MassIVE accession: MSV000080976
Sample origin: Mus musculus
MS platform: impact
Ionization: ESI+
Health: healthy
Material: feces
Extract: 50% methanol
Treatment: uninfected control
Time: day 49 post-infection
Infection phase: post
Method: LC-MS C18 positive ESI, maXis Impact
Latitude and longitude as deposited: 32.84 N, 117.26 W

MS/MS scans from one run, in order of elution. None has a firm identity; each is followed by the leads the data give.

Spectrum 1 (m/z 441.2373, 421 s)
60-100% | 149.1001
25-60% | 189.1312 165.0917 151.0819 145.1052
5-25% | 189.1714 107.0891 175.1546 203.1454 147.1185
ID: Tentative composition C20H33N4O7+. This spectrum alone may not be enough to confirm it.

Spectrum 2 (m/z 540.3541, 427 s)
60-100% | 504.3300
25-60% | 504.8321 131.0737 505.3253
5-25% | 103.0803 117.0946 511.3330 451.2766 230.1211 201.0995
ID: Neutral losses: 2 H2O to 504.3300.

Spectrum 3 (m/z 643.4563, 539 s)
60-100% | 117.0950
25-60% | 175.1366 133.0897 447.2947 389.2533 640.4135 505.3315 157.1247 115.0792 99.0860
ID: No confident match or formula.

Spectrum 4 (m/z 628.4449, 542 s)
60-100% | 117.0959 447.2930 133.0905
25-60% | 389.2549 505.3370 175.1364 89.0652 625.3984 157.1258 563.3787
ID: Likely siloxane background ion. This scan alone may not settle the call.

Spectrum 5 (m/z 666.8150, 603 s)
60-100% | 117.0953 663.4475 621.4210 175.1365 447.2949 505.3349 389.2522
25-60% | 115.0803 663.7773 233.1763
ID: Likely inorganic or metal-containing ion. This scan alone may not settle the call.

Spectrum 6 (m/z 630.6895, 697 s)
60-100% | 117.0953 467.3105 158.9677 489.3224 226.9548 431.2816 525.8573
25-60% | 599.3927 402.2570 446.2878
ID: Likely inorganic or metal-containing ion. This scan alone may not settle the call.
